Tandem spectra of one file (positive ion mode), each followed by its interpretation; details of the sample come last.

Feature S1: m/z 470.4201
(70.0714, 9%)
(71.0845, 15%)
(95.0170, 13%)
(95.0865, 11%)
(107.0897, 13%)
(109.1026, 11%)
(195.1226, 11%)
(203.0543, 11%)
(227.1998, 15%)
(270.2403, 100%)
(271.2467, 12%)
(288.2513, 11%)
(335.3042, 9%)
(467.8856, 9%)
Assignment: Best ion formula, uncertain: C28H56NO4+. This scan alone may not settle the call. Elutes at 26.3 min.

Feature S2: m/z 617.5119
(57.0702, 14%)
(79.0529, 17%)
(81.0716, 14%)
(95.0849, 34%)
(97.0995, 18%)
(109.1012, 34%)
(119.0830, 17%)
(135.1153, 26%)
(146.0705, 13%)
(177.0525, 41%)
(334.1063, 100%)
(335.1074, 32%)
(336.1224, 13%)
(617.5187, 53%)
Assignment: Small ions: 146.0705 C8H8N3+, 109.1012 C8H13+, 95.0849 C7H11+, 57.0702 C4H9+. Formula: undetermined. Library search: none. Elutes at 26.2 min.

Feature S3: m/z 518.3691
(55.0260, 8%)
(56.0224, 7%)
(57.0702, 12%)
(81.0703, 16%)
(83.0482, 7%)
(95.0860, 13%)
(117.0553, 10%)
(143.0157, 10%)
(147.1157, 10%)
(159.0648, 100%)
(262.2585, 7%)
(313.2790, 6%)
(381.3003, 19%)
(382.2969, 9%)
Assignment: Small ions: 159.0648 C7H11O4+, 95.0860 C7H11+, 81.0703 C6H9+, 57.0702 C4H9+. Formula: undetermined. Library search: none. Elutes at 26.2 min.

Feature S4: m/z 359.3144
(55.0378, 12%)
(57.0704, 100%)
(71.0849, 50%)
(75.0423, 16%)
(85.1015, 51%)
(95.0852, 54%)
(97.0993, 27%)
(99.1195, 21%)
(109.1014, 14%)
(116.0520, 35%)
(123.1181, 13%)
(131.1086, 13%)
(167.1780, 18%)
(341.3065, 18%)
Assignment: Main product ions: 95.0852 C7H11+, 85.1015 C6H13+, 57.0704 C4H9+. Tentatively the lipid MG 18:0 (C21H42O4, [M+H]+). Elutes at 26.3 min.

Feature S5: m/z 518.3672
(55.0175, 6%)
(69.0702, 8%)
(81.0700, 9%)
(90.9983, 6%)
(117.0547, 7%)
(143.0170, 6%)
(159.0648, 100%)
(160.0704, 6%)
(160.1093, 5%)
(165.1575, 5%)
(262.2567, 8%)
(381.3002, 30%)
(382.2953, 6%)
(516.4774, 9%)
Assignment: Fragment formulas: 381.3002 C23H41O4+, 159.0648 C7H11O4+, 81.0700 C6H9+. Best ion formula, uncertain: C27H52NO8+. Elutes at 26.2 min.
Structure candidates for C27H48O8 [M+NH4]+, most likely first: 0.22 2,3-diacetyloxypropyl 12-acetyloxyoctadecanoate, CCCCCCC(CCCCCCCCCCC(=O)OCC(COC(C)=O)OC(C)=O)OC(C)=O | 0.07 1,3-diacetyloxypropan-2-yl 9-acetyloxyoctadecanoate, CCCCCCCCCC(CCCCCCCC(=O)OC(COC(C)=O)COC(C)=O)OC(C)=O | 0.07 2,3-diacetyloxypropyl 9-acetyloxyoctadecanoate, CCCCCCCCCC(CCCCCCCC(=O)OCC(COC(C)=O)OC(C)=O)OC(C)=O | 0.06 1,3-diacetyloxypropan-2-yl 12-acetyloxyoctadecanoate, CCCCCCC(CCCCCCCCCCC(=O)OC(COC(C)=O)COC(C)=O)OC(C)=O | 0.06 2,3-diacetyloxypropyl 10-acetyloxyoctadecanoate, CCCCCCCCC(CCCCCCCCC(=O)OCC(COC(C)=O)OC(C)=O)OC(C)=O | 0.52 something else

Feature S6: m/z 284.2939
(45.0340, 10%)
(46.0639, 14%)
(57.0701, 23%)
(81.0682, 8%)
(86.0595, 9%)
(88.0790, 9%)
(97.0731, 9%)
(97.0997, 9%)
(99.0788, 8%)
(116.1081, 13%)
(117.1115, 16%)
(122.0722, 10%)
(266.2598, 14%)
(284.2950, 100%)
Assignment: Assigned ions: 86.0595 C4H8NO+, 57.0701 C4H9+, 45.0340 C2H5O+. Best ion formula, uncertain: C18H38NO+. Elutes at 26.3 min.

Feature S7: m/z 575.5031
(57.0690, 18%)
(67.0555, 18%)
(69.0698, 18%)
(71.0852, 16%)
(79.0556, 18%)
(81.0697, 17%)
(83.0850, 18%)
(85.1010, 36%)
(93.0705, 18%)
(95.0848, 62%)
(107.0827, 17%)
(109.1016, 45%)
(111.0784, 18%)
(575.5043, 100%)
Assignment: Ion formula C37H67O4+; adduct and structure open. This scan alone may not settle the call. Elutes at 26.2 min.

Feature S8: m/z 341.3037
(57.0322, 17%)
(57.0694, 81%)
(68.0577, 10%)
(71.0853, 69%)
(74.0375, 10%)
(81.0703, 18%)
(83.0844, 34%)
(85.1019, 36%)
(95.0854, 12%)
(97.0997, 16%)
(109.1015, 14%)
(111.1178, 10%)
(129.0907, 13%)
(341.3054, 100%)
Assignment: Ion formula C21H41O3+; adduct and structure open. This scan alone may not settle the call. Elutes at 26.3 min.

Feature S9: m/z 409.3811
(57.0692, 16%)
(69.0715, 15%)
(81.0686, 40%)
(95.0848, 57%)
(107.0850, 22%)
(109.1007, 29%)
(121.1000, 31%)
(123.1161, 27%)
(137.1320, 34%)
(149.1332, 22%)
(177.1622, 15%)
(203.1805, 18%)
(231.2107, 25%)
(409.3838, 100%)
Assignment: Ion formula C30H49+; adduct and structure open. This scan alone may not settle the call. Elutes at 26.3 min.

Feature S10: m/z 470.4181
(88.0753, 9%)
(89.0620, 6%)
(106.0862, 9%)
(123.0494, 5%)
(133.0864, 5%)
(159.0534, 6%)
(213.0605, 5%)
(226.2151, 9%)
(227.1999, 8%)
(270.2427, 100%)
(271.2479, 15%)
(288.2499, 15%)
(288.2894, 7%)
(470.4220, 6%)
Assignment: Best ion formula, uncertain: C28H56NO4+. This scan alone may not settle the call. Elutes at 26.2 min.
Structure candidates for C28H55NO4 [M+H]+, most likely first: 0.12 2-[dodecanoyl(2-hydroxyethyl)amino]ethyl dodecanoate, CCCCCCCCCCCC(=O)OCCN(CCO)C(=O)CCCCCCCCCCC | 0.88 something else

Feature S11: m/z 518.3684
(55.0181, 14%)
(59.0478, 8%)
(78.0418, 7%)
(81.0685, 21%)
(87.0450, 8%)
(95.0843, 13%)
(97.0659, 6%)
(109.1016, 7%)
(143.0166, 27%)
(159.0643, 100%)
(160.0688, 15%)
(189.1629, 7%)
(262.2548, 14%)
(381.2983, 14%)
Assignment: Ion C27H52NO8+, likely [M+NH4]+ of C27H48O8; structure open. This scan alone may not settle the call. Elutes at 26.2 min.
Structure candidates for C27H48O8 [M+NH4]+, most likely first: 0.15 2,3-diacetyloxypropyl 12-acetyloxyoctadecanoate, CCCCCCC(CCCCCCCCCCC(=O)OCC(COC(C)=O)OC(C)=O)OC(C)=O | 0.06 2,3-diacetyloxypropyl 9-acetyloxyoctadecanoate, CCCCCCCCCC(CCCCCCCC(=O)OCC(COC(C)=O)OC(C)=O)OC(C)=O | 0.05 1,3-diacetyloxypropan-2-yl 9-acetyloxyoctadecanoate, CCCCCCCCCC(CCCCCCCC(=O)OC(COC(C)=O)COC(C)=O)OC(C)=O | 0.05 1,3-diacetyloxypropan-2-yl 10-acetyloxyoctadecanoate, CCCCCCCCC(CCCCCCCCC(=O)OC(COC(C)=O)COC(C)=O)OC(C)=O | 0.04 2,3-diacetyloxypropyl 10-acetyloxyoctadecanoate, CCCCCCCCC(CCCCCCCCC(=O)OCC(COC(C)=O)OC(C)=O)OC(C)=O | 0.65 something else

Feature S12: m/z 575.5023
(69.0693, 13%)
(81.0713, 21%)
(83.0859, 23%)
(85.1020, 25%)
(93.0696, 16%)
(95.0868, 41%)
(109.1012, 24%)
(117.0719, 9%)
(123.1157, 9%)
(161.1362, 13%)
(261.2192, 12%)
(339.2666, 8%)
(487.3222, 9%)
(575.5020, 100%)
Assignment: Ion formula C37H67O4+; adduct and structure open. This scan alone may not settle the call. Elutes at 26.3 min.

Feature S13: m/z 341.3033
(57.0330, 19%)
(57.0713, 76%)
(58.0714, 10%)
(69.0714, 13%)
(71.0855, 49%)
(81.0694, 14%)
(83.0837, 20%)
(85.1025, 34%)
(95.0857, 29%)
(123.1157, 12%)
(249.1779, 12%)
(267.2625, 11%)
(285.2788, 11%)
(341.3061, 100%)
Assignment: Ion formula C21H41O3+; adduct and structure open. This scan alone may not settle the call. Elutes at 26.3 min.

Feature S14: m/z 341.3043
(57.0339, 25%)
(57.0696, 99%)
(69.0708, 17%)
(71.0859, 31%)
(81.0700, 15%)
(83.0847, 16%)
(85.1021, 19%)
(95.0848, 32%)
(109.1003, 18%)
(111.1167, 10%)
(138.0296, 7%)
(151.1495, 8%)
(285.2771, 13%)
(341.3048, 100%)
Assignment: Fragments: 95.0848 C7H11+, 71.0859 C5H11+, 57.0696 C4H9+. Likely the lipid MG 18:0 (C21H42O4, [M+H-H2O]+). Elutes at 26.3 min.

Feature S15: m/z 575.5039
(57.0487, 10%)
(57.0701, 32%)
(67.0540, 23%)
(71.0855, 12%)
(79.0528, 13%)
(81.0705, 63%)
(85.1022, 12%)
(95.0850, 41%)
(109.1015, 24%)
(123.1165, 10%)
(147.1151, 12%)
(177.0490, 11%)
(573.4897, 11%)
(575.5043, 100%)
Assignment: Small ions: 109.1015 C8H13+, 95.0850 C7H11+, 71.0855 C5H11+, 67.0540 C5H7+, 57.0701 C4H9+. Formula: undetermined. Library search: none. Elutes at 26.2 min.

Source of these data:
Species: Nepenthes x ventrata
Mass spectrometer: Bruker Daltonics maXis series
Preparation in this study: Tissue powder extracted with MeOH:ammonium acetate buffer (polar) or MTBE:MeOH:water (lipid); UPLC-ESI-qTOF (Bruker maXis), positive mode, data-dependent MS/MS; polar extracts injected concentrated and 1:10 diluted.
Time: 72 h
Treatment: fed Drosophila melanogaster
Method: concentrated injection, positive mode
Extract: polar (methanol buffer)
Material: pitcher tissue
Data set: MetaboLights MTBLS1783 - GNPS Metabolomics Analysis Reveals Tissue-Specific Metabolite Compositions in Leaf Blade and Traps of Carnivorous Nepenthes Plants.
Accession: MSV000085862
